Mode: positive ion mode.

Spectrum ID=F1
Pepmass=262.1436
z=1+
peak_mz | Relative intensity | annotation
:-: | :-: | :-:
81.071 | 1 | 
84.960 | 2 | 
90.977 | 15 | 
102.092 | 1 | 
116.054 | 1 | 
121.102 | 1 | 
166.052 | 7 | 
189.091 | 39 | C12H13O2+ (C3H7NO lost)
190.094 | 5 | 
217.086 | 100 | C13H13O3+ (C2H7N lost)
218.090 | 16 | 
220.100 | 1 | 
Ion formula probably C15H20NO3+. It comes off at 235 s.

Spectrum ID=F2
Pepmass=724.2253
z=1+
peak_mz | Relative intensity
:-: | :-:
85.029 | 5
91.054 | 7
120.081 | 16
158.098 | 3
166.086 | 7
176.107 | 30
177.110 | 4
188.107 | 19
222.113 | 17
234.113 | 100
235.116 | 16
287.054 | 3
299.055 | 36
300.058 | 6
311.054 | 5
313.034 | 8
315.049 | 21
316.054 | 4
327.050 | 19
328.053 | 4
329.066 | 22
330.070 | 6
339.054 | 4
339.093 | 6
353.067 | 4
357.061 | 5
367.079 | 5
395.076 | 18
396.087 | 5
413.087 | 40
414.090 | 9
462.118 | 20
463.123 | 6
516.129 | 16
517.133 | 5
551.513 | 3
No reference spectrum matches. No confident formula. Low-mass fragments fit 120.081 C8H10N+, 91.054 C7H7+. Often a marker: 120.081 (phenylalanine immonium); isomers are possible. It comes off at 224 s.

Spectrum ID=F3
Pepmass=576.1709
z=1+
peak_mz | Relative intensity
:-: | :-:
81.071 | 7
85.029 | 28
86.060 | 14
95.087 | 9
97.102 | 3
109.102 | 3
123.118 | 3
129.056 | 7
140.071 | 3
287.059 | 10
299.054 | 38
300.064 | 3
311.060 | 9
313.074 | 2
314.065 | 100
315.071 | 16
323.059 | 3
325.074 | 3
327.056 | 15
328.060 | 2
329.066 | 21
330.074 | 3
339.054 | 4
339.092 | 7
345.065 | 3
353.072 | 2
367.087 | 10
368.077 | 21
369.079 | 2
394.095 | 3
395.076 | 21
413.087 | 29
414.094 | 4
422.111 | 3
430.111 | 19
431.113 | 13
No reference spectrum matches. Candidate ion formulas, none certain: C27H30NO13+ (88% of fragment height). Under C27H30NO13+: main product ions: 431.113 C25H19O7+, 413.087 C21H17O9+, 395.076 C21H15O8+, 368.077 C19H14NO7+, 367.087 C13H19O12+, 339.092 C12H19O11+, 329.066 C17H13O7+, 327.056 C10H15O12+, 314.065 C16H12NO6+, 311.060 C10H15O11+, 299.054 C16H11O6+, 95.087 C7H11+, 85.029 C4H5O2+, 81.071 C6H9+. Mass differences fit C6H10O4 to 430.111. It comes off at 207 s.

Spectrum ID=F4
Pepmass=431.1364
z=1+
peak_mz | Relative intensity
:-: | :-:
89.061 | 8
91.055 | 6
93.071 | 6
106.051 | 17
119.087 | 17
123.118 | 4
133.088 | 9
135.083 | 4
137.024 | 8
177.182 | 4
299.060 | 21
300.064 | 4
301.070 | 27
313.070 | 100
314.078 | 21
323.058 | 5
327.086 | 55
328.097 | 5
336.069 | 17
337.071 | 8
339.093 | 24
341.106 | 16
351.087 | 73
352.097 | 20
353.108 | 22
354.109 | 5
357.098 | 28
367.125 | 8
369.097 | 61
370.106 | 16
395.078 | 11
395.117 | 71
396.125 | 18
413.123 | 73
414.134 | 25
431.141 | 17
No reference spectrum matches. No confident formula. Low-mass fragments fit 93.071 C7H9+, 91.055 C7H7+. It comes off at 226 s.

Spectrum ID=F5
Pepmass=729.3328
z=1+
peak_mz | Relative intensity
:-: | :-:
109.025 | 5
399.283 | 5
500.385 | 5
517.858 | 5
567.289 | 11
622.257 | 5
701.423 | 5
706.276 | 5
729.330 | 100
Ion formula probably C33H54NaO16+. This scan alone may not settle the call. It comes off at 232 s.

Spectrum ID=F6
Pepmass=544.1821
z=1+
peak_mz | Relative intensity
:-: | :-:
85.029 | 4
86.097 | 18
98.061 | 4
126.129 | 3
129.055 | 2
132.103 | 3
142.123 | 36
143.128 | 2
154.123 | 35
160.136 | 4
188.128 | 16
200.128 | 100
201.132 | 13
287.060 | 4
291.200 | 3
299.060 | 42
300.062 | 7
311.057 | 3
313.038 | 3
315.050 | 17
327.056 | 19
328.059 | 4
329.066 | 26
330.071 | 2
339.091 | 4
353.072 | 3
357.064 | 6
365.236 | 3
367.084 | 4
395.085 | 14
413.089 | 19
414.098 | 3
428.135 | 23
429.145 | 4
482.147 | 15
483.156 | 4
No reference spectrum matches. No confident formula. Low-mass fragments fit 154.123 C9H16NO+, 142.123 C8H16NO+, 86.097 C5H12N+. Often a marker: 86.097 (leucine or isoleucine immonium); isomers are possible. It comes off at 215 s.

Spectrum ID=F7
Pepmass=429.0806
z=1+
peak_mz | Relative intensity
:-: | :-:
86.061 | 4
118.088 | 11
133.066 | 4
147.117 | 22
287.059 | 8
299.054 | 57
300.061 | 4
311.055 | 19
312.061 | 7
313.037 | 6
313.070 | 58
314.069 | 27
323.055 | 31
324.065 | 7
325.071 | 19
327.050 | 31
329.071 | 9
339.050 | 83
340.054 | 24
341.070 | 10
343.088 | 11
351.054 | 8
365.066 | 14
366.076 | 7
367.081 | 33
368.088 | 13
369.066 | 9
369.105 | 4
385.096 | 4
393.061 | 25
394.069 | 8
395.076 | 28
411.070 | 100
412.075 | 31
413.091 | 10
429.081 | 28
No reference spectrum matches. Candidate ion formulas, none certain: C15H18N4O9P+ (84% of fragment height). Mass differences fit H2O to 411.070, 2 H2O to 393.061. Low-mass fragments fit 147.117 C11H15+. It comes off at 211 s.

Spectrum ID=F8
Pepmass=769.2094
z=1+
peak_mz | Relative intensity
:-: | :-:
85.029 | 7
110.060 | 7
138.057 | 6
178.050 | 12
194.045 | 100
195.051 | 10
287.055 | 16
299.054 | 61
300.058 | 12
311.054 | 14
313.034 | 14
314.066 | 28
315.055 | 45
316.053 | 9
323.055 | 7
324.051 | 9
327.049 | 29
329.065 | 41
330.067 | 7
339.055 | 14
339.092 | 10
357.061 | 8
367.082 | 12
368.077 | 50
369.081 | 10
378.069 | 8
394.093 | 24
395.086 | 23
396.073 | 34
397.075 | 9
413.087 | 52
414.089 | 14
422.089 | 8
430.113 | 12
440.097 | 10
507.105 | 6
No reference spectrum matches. No confident formula. Low-mass fragments fit 110.060 C6H8NO+, 85.029 C4H5O2+. It comes off at 209 s.

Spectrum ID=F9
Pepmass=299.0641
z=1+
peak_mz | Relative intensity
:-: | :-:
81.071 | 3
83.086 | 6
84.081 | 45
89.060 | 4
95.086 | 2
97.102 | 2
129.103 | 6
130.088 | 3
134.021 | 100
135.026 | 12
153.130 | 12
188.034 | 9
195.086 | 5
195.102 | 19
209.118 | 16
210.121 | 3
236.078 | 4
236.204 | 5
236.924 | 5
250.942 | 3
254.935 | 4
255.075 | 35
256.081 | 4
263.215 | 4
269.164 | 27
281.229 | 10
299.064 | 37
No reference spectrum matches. No confident formula. Mass differences fit CO2 to 255.075. Low-mass fragments fit 84.081 C5H10N+. Often a marker: 84.081 (lysine or pipecolate immonium); isomers are possible. It comes off at 210 s.

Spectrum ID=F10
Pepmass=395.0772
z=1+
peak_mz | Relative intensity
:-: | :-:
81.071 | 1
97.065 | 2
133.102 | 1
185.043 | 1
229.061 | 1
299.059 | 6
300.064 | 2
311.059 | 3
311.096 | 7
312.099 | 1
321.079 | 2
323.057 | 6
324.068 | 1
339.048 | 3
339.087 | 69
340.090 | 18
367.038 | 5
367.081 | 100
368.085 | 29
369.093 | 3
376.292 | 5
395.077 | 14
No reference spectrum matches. Candidate ion formulas, none certain: C16H20NaO8S+ (58% of fragment height). Mass differences fit CO to 367.081. It comes off at 222 s.

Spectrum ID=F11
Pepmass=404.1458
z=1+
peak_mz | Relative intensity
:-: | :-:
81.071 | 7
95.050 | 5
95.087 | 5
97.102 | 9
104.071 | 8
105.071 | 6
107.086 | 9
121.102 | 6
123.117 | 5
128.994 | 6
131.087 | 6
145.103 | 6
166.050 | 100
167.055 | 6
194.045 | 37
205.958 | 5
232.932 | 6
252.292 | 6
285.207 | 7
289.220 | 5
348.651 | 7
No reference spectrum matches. No confident formula. Low-mass fragments fit 123.117 C9H15+, 107.086 C8H11+, 104.071 C4H10NO2+, 97.102 C7H13+. It comes off at 225 s.

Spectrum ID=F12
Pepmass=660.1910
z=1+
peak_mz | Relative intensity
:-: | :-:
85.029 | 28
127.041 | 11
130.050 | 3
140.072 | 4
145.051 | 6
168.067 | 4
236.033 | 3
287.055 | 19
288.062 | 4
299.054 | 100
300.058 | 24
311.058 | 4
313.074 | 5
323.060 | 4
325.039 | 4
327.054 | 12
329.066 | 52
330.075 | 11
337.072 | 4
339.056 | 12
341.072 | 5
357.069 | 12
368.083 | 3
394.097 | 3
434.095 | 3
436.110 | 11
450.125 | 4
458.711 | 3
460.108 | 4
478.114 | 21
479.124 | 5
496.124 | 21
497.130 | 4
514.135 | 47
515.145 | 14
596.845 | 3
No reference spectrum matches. No confident formula. Mass differences fit C6H10O4 to 514.135. Low-mass fragments fit 145.051 C7H5N4+, 85.029 C4H5O2+. It comes off at 204 s.

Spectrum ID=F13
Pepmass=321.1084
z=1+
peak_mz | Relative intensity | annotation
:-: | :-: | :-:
190.050 | 13 | C10H8NO3+
204.069 | 8 | 
261.048 | 4 | 
261.061 | 5 | 
261.087 | 100 | C13H13N2O4+ (C2H4O2 lost)
262.091 | 15 | 
270.032 | 1 | 
279.097 | 27 | C13H15N2O5+ (C2H2O lost)
280.076 | 1 | 
280.105 | 5 | 
289.087 | 5 | 
293.082 | 4 | 
293.113 | 77 | C14H17N2O5+ (CO lost)
294.116 | 14 | 
295.122 | 2 | 
307.092 | 6 | C14H15N2O6+ (CH2 lost)
321.108 | 55 | precursor
C15H17N2O6+; most likely C15H16N2O6 as [M+H]+. No structure assigned. It comes off at 205 s.

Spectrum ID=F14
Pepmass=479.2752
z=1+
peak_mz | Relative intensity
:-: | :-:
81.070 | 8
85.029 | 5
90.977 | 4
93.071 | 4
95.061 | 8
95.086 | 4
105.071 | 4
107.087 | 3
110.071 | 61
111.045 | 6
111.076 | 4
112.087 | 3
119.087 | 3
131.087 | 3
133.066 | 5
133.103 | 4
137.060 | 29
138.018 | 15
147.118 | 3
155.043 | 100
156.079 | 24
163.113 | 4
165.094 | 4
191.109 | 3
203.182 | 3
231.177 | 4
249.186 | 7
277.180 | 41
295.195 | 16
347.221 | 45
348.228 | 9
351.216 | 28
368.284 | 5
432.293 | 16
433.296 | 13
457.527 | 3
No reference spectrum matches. No confident formula. Low-mass fragments fit 137.060 C8H9O2+, 110.071 C5H8N3+, 95.061 C5H7N2+, 85.029 C4H5O2+, 81.070 C6H9+. Often a marker: 110.071 (histidine immonium); isomers are possible. It comes off at 213 s.

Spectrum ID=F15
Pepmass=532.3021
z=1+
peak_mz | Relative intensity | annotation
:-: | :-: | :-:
83.086 | 1 | 
85.029 | 2 | 
86.097 | 10 | C5H12N+
90.893 | 1 | 
114.968 | 1 | 
117.999 | 1 | 
125.001 | 8 | 
184.073 | 100 | C5H15NO4P+
185.079 | 6 | 
275.205 | 2 | 
296.747 | 2 | 
391.249 | 2 | 
421.257 | 13 | 
520.802 | 2 | 
532.308 | 3 | precursor
Tentatively the lipid PC 18:3 (C26H46NO8P, [M+H]+). It comes off at 229 s.

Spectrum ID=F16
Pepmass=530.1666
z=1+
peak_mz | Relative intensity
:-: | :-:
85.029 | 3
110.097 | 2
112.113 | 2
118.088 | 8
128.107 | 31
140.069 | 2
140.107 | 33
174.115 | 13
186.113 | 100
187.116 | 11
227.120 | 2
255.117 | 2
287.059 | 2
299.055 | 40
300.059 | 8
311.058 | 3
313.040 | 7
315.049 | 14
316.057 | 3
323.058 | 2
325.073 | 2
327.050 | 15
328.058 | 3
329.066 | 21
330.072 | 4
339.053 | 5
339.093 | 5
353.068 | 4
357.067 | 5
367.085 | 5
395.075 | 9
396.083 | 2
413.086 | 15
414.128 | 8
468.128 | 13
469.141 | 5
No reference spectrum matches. No confident formula. Low-mass fragments fit 140.107 C8H14NO+, 128.107 C7H14NO+. It comes off at 206 s.

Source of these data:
Source: Zea mays
Instrument: Q-Exactive
Preparation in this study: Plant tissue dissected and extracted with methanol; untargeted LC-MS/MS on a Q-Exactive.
Extract: methanol
Material: corn plant tissue
Treatment: untreated control
Study: Corn-Bacillus Interaction V
